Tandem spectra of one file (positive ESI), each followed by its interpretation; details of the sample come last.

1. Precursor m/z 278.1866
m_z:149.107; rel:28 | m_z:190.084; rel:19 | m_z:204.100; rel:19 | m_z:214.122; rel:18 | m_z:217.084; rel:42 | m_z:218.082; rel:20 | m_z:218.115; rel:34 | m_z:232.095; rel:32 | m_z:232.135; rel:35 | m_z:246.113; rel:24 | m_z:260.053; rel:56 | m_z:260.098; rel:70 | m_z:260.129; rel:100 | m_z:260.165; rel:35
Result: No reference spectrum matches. No formula scored well. By mass alone: 149.107 C9H13N2+. Observed at 4.2 min.

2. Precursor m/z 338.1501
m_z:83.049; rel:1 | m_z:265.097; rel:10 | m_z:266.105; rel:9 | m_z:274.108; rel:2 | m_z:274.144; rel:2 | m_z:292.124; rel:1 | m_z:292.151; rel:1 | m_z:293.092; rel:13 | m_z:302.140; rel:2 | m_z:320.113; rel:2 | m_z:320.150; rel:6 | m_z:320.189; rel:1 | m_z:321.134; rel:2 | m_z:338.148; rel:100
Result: [M+H]+ of C19H19N3O3; probably Zolpidem carboxylic acid, Cc1ccc2nc(-c3ccc(C(=O)O)cc3)c(CC(=O)N(C)C)n2c1 or a near isomer. Class: Azoles. Observed at 4.2 min.
Peak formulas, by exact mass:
- 338.148: C19H20N3O3+ precursor
- 293.092: C17H13N2O3+ (loss of C2H7N)
- 266.105: C16H14N2O2+•
- 265.097: C16H13N2O2+ (loss of C3H7NO)
- 83.049: C5H7O+
Ranked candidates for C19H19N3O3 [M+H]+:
- Zolpidem carboxylic acid, Cc1ccc2nc(-c3ccc(C(=O)O)cc3)c(CC(=O)N(C)C)n2c1 (0.18)
- Cc1ccc(-c2nc3ccc(C(=O)O)cn3c2CC(=O)N(C)C)cc1 (0.15)
- other (0.67)

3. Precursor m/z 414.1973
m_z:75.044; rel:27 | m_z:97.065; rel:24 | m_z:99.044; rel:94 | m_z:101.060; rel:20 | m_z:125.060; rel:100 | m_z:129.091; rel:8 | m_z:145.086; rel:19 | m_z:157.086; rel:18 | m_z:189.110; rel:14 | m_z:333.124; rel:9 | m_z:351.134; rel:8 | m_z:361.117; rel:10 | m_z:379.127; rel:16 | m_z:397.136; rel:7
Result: Ion C16H32NO11+, likely [M+NH4]+ of C16H28O11; structure open. Observed at 4.2 min.
Peak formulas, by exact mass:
- 157.086: C8H13O3+
- 145.086: C7H13O3+
- 129.091: C7H13O2+
- 125.060: C7H9O2+
- 101.060: C5H9O2+
- 99.044: C5H7O2+
- 97.065: C6H9O+
- 75.044: C3H7O2+

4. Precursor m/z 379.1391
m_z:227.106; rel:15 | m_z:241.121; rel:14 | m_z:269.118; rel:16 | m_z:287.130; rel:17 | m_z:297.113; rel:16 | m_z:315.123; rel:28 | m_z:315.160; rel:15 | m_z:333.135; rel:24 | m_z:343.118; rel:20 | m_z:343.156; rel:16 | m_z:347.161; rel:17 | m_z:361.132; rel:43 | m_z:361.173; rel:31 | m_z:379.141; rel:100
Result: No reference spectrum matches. No formula scored well. Neutral losses: 2 H2O to 343.118, CH2O2 + H2O to 315.123. Observed at 4.2 min.

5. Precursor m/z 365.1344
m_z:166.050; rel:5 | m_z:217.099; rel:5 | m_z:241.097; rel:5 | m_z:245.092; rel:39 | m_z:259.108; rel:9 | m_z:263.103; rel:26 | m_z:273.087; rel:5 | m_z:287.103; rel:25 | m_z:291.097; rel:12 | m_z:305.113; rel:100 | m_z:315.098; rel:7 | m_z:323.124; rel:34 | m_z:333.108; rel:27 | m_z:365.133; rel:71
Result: Ion C17H21N2O7+, likely [M+H]+ of C17H20N2O7; structure open. Observed at 4.3 min.
Peak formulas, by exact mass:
- 365.133: C17H21N2O7+ precursor
- 333.108: C16H17N2O6+ (loss of CH4O)
- 323.124: C15H19N2O6+ (loss of C2H2O)
- 315.098: C16H15N2O5+ (loss of CH6O2)
- 305.113: C15H17N2O5+ (loss of C2H4O2)
- 291.097: C14H15N2O5+ (loss of C3H6O2)
- 287.103: C15H15N2O4+ (loss of C2H6O3)
- 273.087: C14H13N2O4+ (loss of C3H8O3)
- 263.103: C13H15N2O4+
- 259.108: C14H15N2O3+
- 245.092: C13H13N2O3+
- 241.097: C14H13N2O2+
- 166.050: C8H8NO3+

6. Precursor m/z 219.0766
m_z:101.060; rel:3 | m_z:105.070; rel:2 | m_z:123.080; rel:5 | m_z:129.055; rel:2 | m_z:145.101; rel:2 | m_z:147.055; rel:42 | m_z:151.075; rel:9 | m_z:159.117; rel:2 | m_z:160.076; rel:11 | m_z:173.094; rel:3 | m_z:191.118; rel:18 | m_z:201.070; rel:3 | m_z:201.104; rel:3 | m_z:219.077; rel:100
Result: Ion C11H11N2O3+, likely [M+H]+ of C11H10N2O3; structure open. Observed at 4.3 min.
Peak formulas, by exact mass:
- 219.077: C11H11N2O3+ precursor
- 160.076: C10H10NO+ (loss of CHNO2)
- 151.075: C9H11O2+ (loss of C2N2O)
- 147.055: C8H7N2O+ (loss of C3H4O2)
- 123.080: C8H11O+ (loss of C3N2O2)
- 105.070: C8H9+
Ranked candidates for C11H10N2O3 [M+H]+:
- O=C(O)CCn1cnc2ccccc2c1=O (0.10)
- other (0.90)

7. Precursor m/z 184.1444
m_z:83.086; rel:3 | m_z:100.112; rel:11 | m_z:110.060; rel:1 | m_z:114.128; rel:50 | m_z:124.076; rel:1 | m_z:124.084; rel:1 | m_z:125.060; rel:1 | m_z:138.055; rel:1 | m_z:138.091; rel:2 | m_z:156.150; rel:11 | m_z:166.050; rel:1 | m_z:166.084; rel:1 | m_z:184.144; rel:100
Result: Ion C9H18N3O+, likely [M+H]+ of C9H17N3O; structure open. Class: Carboxylic acids and derivatives. Observed at 4.3 min.
Peak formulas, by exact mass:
- 184.144: C9H18N3O+ precursor
- 156.150: C8H18N3+ (loss of CO)
- 114.128: C7H16N+ (loss of C2H2N2O)
- 100.112: C6H14N+ (loss of C3H4N2O)
- 83.086: C6H11+
Ranked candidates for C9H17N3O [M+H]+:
- CCCCCC1C(=O)N=C(N)N1C (in silico) (0.16)
- other (0.84)

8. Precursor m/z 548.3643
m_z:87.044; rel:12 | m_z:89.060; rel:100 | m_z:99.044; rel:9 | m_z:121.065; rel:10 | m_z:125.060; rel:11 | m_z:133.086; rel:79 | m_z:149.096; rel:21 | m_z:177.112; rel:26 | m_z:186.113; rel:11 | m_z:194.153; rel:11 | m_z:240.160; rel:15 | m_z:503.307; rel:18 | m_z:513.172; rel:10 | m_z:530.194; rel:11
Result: Ion C24H54NO12+, likely [M+NH4]+ of C24H50O12; structure open. Class: Organooxygen compounds. A better scan would help confirm this. Observed at 4.3 min.
Peak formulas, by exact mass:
- 503.307: C22H47O12+ (loss of C2H7N)
- 240.160: C13H22NO3+
- 194.153: C12H20NO+
- 186.113: C9H16NO3+
- 177.112: C8H17O4+
- 149.096: C10H13O+
- 133.086: C6H13O3+
- 125.060: C7H9O2+
- 121.065: C8H9O+
- 99.044: C5H7O2+
- 89.060: C4H9O2+
- 87.044: C4H7O2+
Ranked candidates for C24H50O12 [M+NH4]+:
- CCOCCOCCOCCOCCOCCOCCOCCOCCOCCOCCOCCO (in silico) (0.07)
- OCCOCCOCCOCCOCCCCOCCOCCOCCOCCOCCOCCO (in silico) (0.03)
- other (0.90)

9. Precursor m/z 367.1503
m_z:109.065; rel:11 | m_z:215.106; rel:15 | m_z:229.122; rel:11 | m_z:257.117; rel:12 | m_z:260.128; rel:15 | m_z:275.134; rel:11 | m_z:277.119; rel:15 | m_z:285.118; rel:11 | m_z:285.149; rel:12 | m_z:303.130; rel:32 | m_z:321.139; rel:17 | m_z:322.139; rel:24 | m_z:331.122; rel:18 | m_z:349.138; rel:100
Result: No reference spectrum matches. No formula scored well. By mass alone: 109.065 C7H9O+. Observed at 4.3 min.

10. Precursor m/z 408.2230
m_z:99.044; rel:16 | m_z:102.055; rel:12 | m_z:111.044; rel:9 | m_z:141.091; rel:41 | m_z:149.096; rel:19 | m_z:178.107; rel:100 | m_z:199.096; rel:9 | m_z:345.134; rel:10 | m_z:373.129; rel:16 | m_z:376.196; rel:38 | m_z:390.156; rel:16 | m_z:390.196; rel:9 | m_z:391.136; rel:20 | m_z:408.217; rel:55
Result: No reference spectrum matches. Ranked ion formulas (unconfirmed): C18H34NO9+ 0.33. Neutral losses: CH4O to 376.196. By mass alone: 149.096 C10H13O+, 141.091 C8H13O2+, 111.044 C6H7O2+, 102.055 C4H8NO2+, 99.044 C5H7O2+. Observed at 4.4 min.

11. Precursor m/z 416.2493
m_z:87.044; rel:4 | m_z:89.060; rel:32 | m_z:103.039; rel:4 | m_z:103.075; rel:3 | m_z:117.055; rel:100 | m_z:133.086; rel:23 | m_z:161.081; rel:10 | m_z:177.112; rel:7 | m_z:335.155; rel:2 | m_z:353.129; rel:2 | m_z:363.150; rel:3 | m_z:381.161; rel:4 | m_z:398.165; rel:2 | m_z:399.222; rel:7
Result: [M+NH4]+ of C17H34O10; a weak lead is COC(=O)COCCOCCOCCOCCOCCOCCOCCO or something close to it. Class: Carboxylic acids and derivatives. Observed at 4.4 min.
Peak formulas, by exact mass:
- 399.222: C17H35O10+ (loss of NH3)
- 177.112: C8H17O4+
- 161.081: C7H13O4+
- 133.086: C6H13O3+
- 117.055: C5H9O3+
- 89.060: C4H9O2+
- 87.044: C4H7O2+
Ranked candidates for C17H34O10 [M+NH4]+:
- COC(=O)COCCOCCOCCOCCOCCOCCOCCO (0.38)
- other (0.62)

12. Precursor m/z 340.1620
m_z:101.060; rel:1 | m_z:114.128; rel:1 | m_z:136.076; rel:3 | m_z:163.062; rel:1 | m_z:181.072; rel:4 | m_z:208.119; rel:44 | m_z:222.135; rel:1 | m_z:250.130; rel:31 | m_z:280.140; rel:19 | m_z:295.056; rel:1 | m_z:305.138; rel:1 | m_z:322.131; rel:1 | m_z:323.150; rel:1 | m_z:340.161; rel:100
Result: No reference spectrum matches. No formula scored well. Neutral losses: C2H4O2 to 280.140, C5H8O4 to 208.119. By mass alone: 136.076 C8H10NO+. Observed at 4.4 min.

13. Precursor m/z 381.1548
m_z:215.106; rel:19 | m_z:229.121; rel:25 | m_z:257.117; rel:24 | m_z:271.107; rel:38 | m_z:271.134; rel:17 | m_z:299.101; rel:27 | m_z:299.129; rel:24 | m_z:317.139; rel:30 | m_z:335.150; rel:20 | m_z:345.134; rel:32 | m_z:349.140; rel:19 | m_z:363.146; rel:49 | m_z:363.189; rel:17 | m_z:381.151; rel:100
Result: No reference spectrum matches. No formula scored well. Neutral losses: 2 H2O to 345.134, CH2O2 to 335.150, CH2O2 + H2O to 317.139. Observed at 4.4 min.

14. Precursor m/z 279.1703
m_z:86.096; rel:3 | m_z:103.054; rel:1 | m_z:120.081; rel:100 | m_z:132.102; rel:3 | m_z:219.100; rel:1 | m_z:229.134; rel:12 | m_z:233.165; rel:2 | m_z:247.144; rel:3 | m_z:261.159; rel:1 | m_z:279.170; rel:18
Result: [M+H]+ of C15H22N2O3; a weak lead is H-Phe-Leu-OH, CC(C)CC(NC(=O)C(N)Cc1ccccc1)C(=O)O or something close to it. Class: Carboxylic acids and derivatives. Observed at 4.4 min.
Peak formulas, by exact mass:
- 279.170: C15H23N2O3+ precursor
- 229.134: C14H17N2O+ (loss of CH6O2)
- 120.081: C8H10N+

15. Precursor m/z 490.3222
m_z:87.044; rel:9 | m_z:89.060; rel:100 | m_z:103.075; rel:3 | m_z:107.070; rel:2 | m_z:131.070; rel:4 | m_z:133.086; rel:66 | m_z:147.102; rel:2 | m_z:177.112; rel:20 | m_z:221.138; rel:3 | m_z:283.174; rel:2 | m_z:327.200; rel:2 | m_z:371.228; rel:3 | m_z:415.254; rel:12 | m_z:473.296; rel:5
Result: [M+NH4]+ of C21H44O11, probably COCCOCCOCCOCCOCCOCCOCCOCCOCCOCCO. Class: Organooxygen compounds. Observed at 4.4 min.
Peak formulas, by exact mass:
- 473.296: C21H45O11+ (loss of NH3)
- 415.254: C18H39O10+ (loss of C3H9NO)
- 177.112: C8H17O4+
- 133.086: C6H13O3+
- 89.060: C4H9O2+
- 87.044: C4H7O2+
Ranked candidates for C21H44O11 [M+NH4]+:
- COCCOCCOCCOCCOCCOCCOCCOCCOCCOCCO (0.72)
- other (0.28)

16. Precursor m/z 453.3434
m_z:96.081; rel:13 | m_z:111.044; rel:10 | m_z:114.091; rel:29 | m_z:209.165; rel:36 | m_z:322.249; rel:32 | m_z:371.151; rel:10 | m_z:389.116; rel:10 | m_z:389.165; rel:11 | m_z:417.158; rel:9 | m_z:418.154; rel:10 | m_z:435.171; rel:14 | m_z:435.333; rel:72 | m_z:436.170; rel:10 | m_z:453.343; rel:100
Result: The ion is C24H45N4O4+. Class: Lactams. A better scan would help confirm this. Observed at 4.4 min.
Peak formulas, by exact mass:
- 453.343: C24H45N4O4+ precursor
- 435.333: C24H43N4O3+ (loss of H2O)
- 322.249: C18H32N3O2+
- 209.165: C12H21N2O+
- 114.091: C6H12NO+
- 111.044: C6H7O2+
- 96.081: C6H10N+

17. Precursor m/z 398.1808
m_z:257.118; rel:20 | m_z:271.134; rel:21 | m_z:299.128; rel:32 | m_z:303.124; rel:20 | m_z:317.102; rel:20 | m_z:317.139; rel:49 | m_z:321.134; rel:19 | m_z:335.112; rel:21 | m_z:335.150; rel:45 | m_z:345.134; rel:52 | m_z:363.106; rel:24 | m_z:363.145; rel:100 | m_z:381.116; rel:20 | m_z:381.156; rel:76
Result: Ion C19H28NO8+, likely [M+NH4]+ of C19H24O8; structure open. Observed at 4.5 min.
Peak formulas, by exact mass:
- 335.112: C17H19O7+ (loss of C2H9NO)
- 317.139: C18H21O5+ (loss of CH7NO3)
- 317.102: C17H17O6+ (loss of C2H11NO2)
- 299.128: C18H19O4+ (loss of CH9NO4)
- 271.134: C17H19O3+
- 257.118: C16H17O3+

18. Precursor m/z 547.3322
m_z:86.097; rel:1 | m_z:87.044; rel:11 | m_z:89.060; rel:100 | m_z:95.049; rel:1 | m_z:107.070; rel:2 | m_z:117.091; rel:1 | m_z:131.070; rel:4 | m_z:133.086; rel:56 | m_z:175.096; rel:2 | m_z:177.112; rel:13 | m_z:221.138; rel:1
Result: [M+H]+ of C24H50O13, probably dodecaethylene glycol, OCCOCCOCCOCCOCCOCCOCCOCCOCCOCCOCCOCCO. Class: Organooxygen compounds. Observed at 4.5 min.
Peak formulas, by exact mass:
- 177.112: C8H17O4+
- 133.086: C6H13O3+
- 89.060: C4H9O2+
- 87.044: C4H7O2+
Ranked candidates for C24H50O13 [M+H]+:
- dodecaethylene glycol, OCCOCCOCCOCCOCCOCCOCCOCCOCCOCCOCCOCCO (0.84)
- other (0.16)

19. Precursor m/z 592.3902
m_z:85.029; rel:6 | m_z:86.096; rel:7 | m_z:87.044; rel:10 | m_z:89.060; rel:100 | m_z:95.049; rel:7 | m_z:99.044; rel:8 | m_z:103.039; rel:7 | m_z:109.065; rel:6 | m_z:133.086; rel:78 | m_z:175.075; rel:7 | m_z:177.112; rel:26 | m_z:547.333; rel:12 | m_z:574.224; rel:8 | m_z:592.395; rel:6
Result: Ion C26H58NO13+, likely [M+NH4]+ of C26H54O13; structure open. Class: Organooxygen compounds. Observed at 4.5 min.
Peak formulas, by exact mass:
- 592.395: C26H58NO13+ precursor
- 547.333: C24H51O13+ (loss of C2H7N)
- 177.112: C8H17O4+
- 175.075: C11H11O2+
- 133.086: C6H13O3+
- 109.065: C7H9O+
- 103.039: C4H7O3+
- 99.044: C5H7O2+
- 95.049: C6H7O+
- 89.060: C4H9O2+
- 87.044: C4H7O2+
- 85.029: C4H5O2+
Ranked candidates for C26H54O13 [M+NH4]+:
- CCOCCOCCOCCOCCOCCOCCOCCOCCOCCOCCOCCOCCO (0.26)
- other (0.74)

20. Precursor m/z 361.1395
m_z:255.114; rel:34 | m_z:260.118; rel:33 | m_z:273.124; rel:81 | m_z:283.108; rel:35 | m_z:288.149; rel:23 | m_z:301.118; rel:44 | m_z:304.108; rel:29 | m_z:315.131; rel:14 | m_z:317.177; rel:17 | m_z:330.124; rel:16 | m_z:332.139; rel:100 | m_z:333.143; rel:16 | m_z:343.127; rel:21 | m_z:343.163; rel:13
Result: Tentative composition C18H21N2O6+. Observed at 4.5 min.

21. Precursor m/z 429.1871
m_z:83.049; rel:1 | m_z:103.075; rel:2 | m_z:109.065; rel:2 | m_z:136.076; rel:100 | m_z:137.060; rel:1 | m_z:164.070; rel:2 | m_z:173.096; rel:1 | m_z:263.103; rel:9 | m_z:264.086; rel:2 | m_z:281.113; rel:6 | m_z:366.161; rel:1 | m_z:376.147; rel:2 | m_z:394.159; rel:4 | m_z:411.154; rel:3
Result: Tentative composition C19H29N2O9+. This ion alone may not settle the call. Observed at 4.5 min.
Peak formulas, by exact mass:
- 281.113: C13H17N2O5+
- 263.103: C13H15N2O4+
- 136.076: C8H10NO+

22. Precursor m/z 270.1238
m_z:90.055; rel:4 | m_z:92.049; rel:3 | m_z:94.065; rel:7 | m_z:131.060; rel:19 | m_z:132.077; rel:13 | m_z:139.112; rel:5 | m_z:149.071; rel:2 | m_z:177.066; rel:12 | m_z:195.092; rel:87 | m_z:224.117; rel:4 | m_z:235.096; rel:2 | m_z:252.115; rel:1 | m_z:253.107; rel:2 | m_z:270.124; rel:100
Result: Tentatively 2-(dianilinomethylideneamino)acetic acid, O=C(O)CN=C(Nc1ccccc1)Nc1ccccc1 (C15H15N3O2, [M+H]+). Class: Benzene and substituted derivatives. Observed at 4.5 min.
Peak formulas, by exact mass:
- 270.124: C15H16N3O2+ precursor
- 224.117: C14H14N3+ (loss of CH2O2)
- 195.092: C13H11N2+ (loss of C2H5NO2)
- 177.066: C9H9N2O2+ (loss of C6H7N)
- 132.077: C4H10N3O2+
- 131.060: C8H7N2+
- 94.065: C6H8N+
- 90.055: C3H8NO2+
Ranked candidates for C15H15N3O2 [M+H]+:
- 2-(dianilinomethylideneamino)acetic acid, O=C(O)CN=C(Nc1ccccc1)Nc1ccccc1 (0.66)
- other (0.34)

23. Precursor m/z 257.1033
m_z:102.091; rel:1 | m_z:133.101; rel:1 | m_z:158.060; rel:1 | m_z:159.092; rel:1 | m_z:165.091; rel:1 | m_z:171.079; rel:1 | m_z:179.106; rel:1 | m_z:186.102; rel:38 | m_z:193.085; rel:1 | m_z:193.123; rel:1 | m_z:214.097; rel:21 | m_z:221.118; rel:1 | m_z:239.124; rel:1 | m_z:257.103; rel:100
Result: [M+H]+ of C13H12N4O2, probably Lumiflavin, Cc1cc2nc3c(O)nc(=O)nc-3n(C)c2cc1C. Class: Pteridines and derivatives. Observed at 4.5 min.
Peak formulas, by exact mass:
- 257.103: C13H13N4O2+ precursor
- 214.097: C12H12N3O+ (loss of HNCO)
- 186.102: C11H12N3+ (loss of C2HNO2)
Ranked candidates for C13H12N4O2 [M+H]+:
- Lumiflavin, Cc1cc2nc3c(O)nc(=O)nc-3n(C)c2cc1C (0.81)
- other (0.19)

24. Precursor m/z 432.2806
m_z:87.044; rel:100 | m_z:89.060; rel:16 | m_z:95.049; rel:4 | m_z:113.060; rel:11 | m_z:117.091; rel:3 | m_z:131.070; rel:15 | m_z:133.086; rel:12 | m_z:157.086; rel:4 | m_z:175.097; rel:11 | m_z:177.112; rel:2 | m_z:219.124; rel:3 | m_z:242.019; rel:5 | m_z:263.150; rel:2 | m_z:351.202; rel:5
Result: [M+NH4]+ of C18H38O10, probably Nonaethylene glycol, OCCOCCOCCOCCOCCOCCOCCOCCOCCO. Class: Organooxygen compounds. Observed at 4.6 min.
Peak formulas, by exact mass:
- 351.202: C16H31O8+ (loss of C2H11NO2)
- 175.097: C8H15O4+
- 157.086: C8H13O3+
- 133.086: C6H13O3+
- 131.070: C6H11O3+
- 113.060: C6H9O2+
- 95.049: C6H7O+
- 89.060: C4H9O2+
- 87.044: C4H7O2+
Ranked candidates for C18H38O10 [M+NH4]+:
- Nonaethylene glycol, OCCOCCOCCOCCOCCOCCOCCOCCOCCO (0.79)
- other (0.21)

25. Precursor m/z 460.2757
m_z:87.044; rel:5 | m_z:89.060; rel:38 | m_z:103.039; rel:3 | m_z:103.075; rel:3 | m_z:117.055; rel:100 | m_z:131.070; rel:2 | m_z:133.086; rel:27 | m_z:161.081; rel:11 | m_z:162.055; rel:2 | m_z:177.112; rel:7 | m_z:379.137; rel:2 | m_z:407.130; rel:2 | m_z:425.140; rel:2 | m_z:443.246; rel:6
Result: [M+NH4]+ of C19H38O11, probably COC(=O)COCCOCCOCCOCCOCCOCCOCCOCCO. Class: Carboxylic acids and derivatives. Observed at 4.6 min.
Peak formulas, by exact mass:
- 177.112: C8H17O4+
- 161.081: C7H13O4+
- 133.086: C6H13O3+
- 117.055: C5H9O3+
- 89.060: C4H9O2+
- 87.044: C4H7O2+
Ranked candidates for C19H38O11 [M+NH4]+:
- COC(=O)COCCOCCOCCOCCOCCOCCOCCOCCO (0.74)
- O=C(O)CCOCCOCCOCCOCCOCCOCCOCCOCCO (0.05)
- other (0.21)

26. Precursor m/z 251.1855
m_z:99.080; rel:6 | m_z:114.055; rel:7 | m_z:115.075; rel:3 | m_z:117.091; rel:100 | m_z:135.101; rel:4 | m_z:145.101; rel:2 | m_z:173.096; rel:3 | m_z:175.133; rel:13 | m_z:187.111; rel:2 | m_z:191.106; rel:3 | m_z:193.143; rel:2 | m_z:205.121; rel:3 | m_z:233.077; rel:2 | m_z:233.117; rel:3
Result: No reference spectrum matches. Ranked ion formulas (unconfirmed): C12H27O5+ 0.86. Top candidate: [M+H]+ of C12H26O5. If C12H27O5+: fragment formulas: 175.133 C9H19O3+, 135.101 C6H15O3+, 117.091 C6H13O2+, 99.080 C6H11O+. Observed at 4.6 min.

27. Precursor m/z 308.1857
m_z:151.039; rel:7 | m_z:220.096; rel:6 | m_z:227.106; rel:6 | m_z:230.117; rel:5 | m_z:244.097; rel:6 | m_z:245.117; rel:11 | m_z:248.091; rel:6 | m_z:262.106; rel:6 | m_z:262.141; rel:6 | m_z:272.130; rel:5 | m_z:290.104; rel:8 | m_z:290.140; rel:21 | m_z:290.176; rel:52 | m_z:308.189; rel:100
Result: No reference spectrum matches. No formula scored well. Neutral losses: H2O to 290.176. By mass alone: 151.039 C8H7O3+. Observed at 4.6 min.

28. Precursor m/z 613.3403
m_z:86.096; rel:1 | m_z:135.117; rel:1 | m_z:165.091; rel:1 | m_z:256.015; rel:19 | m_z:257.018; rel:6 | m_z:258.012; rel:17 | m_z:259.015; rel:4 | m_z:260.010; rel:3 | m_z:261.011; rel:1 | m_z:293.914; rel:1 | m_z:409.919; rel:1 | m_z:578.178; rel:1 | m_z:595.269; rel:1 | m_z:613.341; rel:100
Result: The ion is C26H54NaO14+. This ion alone may not settle the call. Observed at 4.6 min.

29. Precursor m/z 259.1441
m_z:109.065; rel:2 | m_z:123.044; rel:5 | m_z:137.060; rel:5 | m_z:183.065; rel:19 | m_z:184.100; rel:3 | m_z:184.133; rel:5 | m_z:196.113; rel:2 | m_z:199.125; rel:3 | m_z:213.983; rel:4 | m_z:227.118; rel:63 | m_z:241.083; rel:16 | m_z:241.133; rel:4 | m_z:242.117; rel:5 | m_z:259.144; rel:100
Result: Ion C15H19N2O2+, likely [M+H]+ of C15H18N2O2; structure open. Observed at 4.7 min.
Peak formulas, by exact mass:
- 259.144: C15H19N2O2+ precursor
- 242.117: C15H16NO2+ (loss of NH3)
- 241.133: C15H17N2O+ (loss of H2O)
- 227.118: C14H15N2O+ (loss of CH4O)
- 137.060: C8H9O2+
- 123.044: C7H7O2+

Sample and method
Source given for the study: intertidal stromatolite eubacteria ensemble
Mass spectrometer: Q Exactive
Site: S2
Method: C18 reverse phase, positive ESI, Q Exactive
Setting: stromatolite barrage pool
Material: pool water (dissolved organic matter)
Project: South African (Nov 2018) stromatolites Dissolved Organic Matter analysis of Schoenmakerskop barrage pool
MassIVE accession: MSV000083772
